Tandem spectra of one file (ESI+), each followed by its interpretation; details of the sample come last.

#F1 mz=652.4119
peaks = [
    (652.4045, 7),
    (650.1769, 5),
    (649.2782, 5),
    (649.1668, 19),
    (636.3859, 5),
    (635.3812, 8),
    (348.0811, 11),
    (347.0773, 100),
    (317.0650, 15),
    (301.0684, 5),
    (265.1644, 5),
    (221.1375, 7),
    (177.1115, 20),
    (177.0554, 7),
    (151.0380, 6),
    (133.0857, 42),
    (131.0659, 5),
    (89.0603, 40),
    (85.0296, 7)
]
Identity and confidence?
Tentative composition C28H62NO15+. The call may need more than this one scan. Elutes at 4.0 min.

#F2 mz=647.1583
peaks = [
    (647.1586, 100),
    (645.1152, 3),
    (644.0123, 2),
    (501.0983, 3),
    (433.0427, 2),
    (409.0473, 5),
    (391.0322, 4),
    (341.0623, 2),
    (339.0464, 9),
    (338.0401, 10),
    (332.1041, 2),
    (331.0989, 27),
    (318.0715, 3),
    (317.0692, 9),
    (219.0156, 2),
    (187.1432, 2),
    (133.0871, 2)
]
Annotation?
Likely formula C28H32O16 ([M+Na]+, ion C28H32NaO16+). Class: Flavonoids. Elutes at 4.0 min.
Ranked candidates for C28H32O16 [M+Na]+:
  Isorhamnetin 3-O-neohesperidoside, COc1cc(-c2oc3cc(O)cc(O)c3c(=O)c2OC2OC(CO)C(O)C(O)C2OC2OC(C)C(O)C(O)C2O)ccc1O: 6%
  7-O-Methylrutin, COc1cc(O)c2c(=O)c(OC3OC(COC4OC(C)C(O)C(O)C4O)C(O)C(O)C3O)c(-c3ccc(O)c(O)c3)oc2c1: 4%
  none of these: 90%
Assigned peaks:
  133.0871 = C6H13O3+
  331.0989 = C21H15O4+
  338.0401 = C16H11NaO7+•
  391.0322 = C17H11O11+
  433.0427 = C19H13O12+
  647.1586 = C28H32NaO16+ (precursor)

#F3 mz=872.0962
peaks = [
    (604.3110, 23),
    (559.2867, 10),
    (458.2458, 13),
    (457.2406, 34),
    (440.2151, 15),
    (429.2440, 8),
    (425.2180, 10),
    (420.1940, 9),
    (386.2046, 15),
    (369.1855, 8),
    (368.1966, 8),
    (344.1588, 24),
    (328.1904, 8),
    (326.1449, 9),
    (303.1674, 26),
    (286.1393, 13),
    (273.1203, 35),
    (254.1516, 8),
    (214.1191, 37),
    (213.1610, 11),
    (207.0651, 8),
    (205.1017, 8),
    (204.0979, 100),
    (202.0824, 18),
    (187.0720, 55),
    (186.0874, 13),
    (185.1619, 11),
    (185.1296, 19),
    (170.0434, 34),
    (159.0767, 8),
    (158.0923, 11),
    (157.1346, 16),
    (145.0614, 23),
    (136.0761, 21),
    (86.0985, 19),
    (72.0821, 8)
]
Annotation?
Fragments with one fitting formula: 159.0767 C6H11N2O3+, 158.0923 C6H12N3O2+, 157.1346 C8H17N2O+, 145.0614 C5H9N2O3+. Elutes at 4.4 min.

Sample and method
Source given for the study: food fermentation metagenome
Acquired on: maXis
Preparation in this study: Standard ethanol extraction; C18 reversed-phase UHPLC; Bruker maXis Impact QTOF, positive mode data-dependent MS/MS.
Sample: material: vanilla almond-pressed juicery; method: C18 UHPLC, positive mode, maXis Impact; extract: ethanol; beverage type: plant
Title: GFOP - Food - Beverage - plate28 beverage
Keywords: food, beverage, GFOP
